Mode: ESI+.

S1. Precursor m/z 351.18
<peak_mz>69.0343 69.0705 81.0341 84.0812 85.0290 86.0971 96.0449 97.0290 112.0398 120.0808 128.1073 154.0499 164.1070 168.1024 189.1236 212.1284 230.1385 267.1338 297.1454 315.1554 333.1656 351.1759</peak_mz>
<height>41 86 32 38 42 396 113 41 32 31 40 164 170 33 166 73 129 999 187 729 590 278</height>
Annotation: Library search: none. Formula: undetermined. Small ions: 164.1070 C10H14NO+, 96.0449 C5H6NO+. Retention time: 0.5 min.

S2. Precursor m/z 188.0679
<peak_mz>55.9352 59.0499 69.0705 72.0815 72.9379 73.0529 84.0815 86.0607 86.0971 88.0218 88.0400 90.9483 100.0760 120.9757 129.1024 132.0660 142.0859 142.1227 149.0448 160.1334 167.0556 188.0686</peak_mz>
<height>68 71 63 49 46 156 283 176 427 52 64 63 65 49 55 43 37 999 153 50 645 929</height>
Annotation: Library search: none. Formula: undetermined. Small ions: 149.0448 C5H9O5+, 100.0760 C5H10NO+. Retention time: 0.5 min.

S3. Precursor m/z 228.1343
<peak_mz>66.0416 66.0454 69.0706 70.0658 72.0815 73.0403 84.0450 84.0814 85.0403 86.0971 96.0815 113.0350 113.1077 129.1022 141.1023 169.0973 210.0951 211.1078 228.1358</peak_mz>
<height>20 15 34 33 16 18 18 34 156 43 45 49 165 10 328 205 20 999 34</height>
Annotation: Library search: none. Formula: undetermined. Small ions: 169.0973 C8H13N2O2+, 141.1023 C7H13N2O+, 113.1077 C6H13N2+. Retention time: 0.7 min.

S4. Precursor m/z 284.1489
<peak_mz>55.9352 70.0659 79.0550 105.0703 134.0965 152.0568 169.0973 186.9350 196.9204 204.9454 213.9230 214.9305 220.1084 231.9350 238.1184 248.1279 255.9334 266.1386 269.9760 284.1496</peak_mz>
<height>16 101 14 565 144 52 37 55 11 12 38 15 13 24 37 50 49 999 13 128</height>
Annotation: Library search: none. Formula: undetermined. Small ions: 134.0965 C9H12N+, 105.0703 C8H9+. Retention time: 0.7 min.

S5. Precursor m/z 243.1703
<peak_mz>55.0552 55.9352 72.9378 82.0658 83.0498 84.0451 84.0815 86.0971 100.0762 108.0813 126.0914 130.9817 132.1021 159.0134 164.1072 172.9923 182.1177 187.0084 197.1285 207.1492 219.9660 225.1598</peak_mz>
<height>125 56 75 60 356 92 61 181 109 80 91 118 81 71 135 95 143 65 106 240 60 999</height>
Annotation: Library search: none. Formula: undetermined. Small ions: 132.1021 C6H14NO2+, 126.0914 C7H12NO+, 108.0813 C7H10N+, 100.0762 C5H10NO+. Retention time: 0.8 min.

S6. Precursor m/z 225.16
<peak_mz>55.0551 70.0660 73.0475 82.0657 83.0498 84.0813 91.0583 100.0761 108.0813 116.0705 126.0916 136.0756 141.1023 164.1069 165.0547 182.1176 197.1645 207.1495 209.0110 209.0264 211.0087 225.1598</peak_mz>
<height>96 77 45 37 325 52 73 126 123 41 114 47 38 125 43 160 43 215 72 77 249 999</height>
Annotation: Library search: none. Formula: undetermined. Small ions: 164.1069 C10H14NO+, 141.1023 C7H13N2O+, 136.0756 C8H10NO+, 126.0916 C7H12NO+, 116.0705 C5H10NO2+, 108.0813 C7H10N+, 100.0761 C5H10NO+, 84.0813 C5H10N+, 82.0657 C5H8N+. Possible markers: 84.0813 (lysine or pipecolate immonium). Retention time: 0.8 min.

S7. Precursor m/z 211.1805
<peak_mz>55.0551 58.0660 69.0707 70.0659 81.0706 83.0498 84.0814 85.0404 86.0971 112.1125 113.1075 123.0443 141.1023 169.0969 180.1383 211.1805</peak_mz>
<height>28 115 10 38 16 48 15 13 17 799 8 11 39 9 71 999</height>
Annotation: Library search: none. Formula: undetermined. Small ions: 112.1125 C7H14N+. Retention time: 1.4 min.

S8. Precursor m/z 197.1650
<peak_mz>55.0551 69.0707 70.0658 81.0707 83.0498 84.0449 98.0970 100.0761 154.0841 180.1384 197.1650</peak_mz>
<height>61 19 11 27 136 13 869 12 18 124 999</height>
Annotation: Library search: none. Formula: undetermined. Small ions: 98.0970 C6H12N+. Retention time: 1.5 min.

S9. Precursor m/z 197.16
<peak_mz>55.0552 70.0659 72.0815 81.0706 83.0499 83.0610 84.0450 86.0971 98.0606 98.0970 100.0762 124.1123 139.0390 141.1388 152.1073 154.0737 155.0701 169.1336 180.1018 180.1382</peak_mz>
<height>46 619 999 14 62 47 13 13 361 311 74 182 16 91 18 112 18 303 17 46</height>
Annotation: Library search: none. Formula: undetermined. Retention time: 1.5 min.

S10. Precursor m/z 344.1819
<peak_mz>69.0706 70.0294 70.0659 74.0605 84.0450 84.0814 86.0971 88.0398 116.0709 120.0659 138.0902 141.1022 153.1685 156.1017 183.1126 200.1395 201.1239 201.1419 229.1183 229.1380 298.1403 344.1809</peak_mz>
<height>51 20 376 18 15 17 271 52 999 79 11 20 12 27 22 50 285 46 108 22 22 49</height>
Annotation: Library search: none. Formula: undetermined. Small ions: 120.0659 C4H10NO3+, 116.0709 C5H10NO2+, 88.0398 C3H6NO2+. Retention time: 1.6 min.

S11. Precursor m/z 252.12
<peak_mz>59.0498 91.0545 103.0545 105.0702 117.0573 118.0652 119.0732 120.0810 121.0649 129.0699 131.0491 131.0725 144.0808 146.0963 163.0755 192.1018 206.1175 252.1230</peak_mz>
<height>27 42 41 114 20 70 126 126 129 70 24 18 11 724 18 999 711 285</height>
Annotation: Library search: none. Formula: undetermined. Retention time: 1.8 min.

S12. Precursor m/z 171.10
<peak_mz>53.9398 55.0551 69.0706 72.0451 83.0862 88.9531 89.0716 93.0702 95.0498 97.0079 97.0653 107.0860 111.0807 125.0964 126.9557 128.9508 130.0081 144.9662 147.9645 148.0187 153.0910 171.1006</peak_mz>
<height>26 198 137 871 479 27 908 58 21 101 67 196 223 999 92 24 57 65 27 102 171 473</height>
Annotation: Best ion formula, uncertain: C12H12N+. What was isolated is the M+1 isotope of that ion. Retention time: 2.9 min.

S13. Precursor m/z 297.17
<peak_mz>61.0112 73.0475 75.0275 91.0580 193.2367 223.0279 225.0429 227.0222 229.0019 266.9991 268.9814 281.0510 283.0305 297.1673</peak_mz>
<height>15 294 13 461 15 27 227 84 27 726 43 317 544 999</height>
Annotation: Likely siloxane background ion. Retention time: 3.0 min.

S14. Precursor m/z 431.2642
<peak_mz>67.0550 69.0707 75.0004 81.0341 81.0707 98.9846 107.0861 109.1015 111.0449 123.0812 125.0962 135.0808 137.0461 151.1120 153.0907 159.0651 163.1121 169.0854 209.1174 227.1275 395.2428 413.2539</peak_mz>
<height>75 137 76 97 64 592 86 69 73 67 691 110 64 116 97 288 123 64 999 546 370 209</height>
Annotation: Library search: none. Formula: undetermined. Small ions: 163.1121 C11H15O+, 159.0651 C7H11O4+, 151.1120 C10H15O+, 137.0461 C5H5N4O+, 135.0808 C9H11O+, 125.0962 C8H13O+, 109.1015 C8H13+, 107.0861 C8H11+. Retention time: 3.7 min.

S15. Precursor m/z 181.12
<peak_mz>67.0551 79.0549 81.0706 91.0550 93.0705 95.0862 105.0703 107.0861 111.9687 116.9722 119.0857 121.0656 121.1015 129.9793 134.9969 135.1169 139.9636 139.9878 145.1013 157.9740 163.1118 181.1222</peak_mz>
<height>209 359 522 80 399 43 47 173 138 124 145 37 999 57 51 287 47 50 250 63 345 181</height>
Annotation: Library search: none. Formula: undetermined. Small ions: 107.0861 C8H11+. Retention time: 3.8 min.

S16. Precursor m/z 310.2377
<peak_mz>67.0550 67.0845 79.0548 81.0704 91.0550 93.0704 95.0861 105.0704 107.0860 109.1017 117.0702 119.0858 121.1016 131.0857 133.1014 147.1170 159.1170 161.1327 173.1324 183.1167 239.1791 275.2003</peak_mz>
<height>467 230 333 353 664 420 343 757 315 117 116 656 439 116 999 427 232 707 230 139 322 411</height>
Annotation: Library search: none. Formula: undetermined. Small ions: 161.1327 C12H17+, 147.1170 C11H15+, 133.1014 C10H13+, 121.1016 C9H13+, 119.0858 C9H11+, 109.1017 C8H13+, 107.0860 C8H11+, 105.0704 C8H9+, 95.0861 C7H11+, 93.0704 C7H9+, 81.0704 C6H9+. Retention time: 4.0 min.

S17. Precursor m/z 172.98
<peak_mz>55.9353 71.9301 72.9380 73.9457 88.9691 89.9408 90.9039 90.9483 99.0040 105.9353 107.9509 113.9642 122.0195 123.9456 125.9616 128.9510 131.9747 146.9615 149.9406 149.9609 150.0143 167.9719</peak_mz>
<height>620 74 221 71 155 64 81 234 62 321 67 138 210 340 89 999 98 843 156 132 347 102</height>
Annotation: Likely inorganic or metal-containing ion. Retention time: 4.5 min.

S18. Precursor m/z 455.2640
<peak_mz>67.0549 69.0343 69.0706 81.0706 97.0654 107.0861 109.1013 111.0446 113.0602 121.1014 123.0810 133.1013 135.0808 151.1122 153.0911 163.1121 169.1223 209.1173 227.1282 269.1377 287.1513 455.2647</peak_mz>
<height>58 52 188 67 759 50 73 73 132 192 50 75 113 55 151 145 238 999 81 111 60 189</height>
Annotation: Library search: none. Formula: undetermined. Small ions: 169.1223 C10H17O2+, 163.1121 C11H15O+, 151.1122 C10H15O+, 135.0808 C9H11O+, 133.1013 C10H13+, 123.0810 C8H11O+, 121.1014 C9H13+, 113.0602 C6H9O2+, 111.0446 C6H7O2+, 109.1013 C8H13+, 107.0861 C8H11+, 97.0654 C6H9O+. Retention time: 4.6 min.

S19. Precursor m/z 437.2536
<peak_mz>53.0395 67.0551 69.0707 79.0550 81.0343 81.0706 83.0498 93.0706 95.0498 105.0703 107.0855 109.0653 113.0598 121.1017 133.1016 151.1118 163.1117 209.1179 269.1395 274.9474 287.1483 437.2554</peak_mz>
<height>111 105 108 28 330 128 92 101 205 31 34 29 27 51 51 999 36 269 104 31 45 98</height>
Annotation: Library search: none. Formula: undetermined. Small ions: 151.1118 C10H15O+, 133.1016 C10H13+, 121.1017 C9H13+, 95.0498 C6H7O+. Retention time: 4.6 min.

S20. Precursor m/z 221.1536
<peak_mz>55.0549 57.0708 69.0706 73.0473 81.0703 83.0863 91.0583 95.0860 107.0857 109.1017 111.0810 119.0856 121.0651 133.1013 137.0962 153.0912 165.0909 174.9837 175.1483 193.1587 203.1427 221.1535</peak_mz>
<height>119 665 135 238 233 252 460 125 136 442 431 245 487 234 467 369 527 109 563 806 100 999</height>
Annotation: The ion at 111.0810 would be the monomer if this is a proton-bound dimer. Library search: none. Formula: undetermined. Small ions: 153.0912 C9H13O2+, 137.0962 C9H13O+, 133.1013 C10H13+, 121.0651 C8H9O+, 119.0856 C9H11+, 111.0810 C7H11O+, 109.1017 C8H13+, 107.0857 C8H11+, 95.0860 C7H11+, 81.0703 C6H9+. Retention time: 4.9 min.

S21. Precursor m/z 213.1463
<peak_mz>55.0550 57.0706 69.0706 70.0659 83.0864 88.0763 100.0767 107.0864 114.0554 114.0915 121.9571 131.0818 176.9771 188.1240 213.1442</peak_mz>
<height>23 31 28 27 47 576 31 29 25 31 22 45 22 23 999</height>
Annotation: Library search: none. Formula: undetermined. Retention time: 5.2 min.

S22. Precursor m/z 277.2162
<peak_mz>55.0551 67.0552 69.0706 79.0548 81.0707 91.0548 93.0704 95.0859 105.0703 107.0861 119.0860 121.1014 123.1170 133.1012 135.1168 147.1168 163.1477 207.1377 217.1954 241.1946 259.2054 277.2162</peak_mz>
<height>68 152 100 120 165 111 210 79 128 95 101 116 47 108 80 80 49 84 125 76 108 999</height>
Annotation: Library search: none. Formula: undetermined. Small ions: 147.1168 C11H15+, 135.1168 C10H15+, 133.1012 C10H13+, 123.1170 C9H15+, 121.1014 C9H13+, 119.0860 C9H11+, 107.0861 C8H11+, 105.0703 C8H9+, 95.0859 C7H11+, 93.0704 C7H9+, 91.0548 C7H7+, 79.0548 C6H7+. Possible markers: 91.0548 (benzyl or tropylium). Retention time: 5.5 min.

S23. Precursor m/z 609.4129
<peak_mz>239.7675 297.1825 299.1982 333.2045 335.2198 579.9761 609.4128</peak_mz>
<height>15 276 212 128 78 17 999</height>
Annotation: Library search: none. Formula: undetermined. Retention time: 5.7 min.

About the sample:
Organism or sample type: Botrytis cinerea
Mass spectrometer: Q Exactive Plus
Preparation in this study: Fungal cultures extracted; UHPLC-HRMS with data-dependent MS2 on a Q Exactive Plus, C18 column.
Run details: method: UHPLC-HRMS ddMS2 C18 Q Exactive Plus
Study: environmental fungi dataset 01
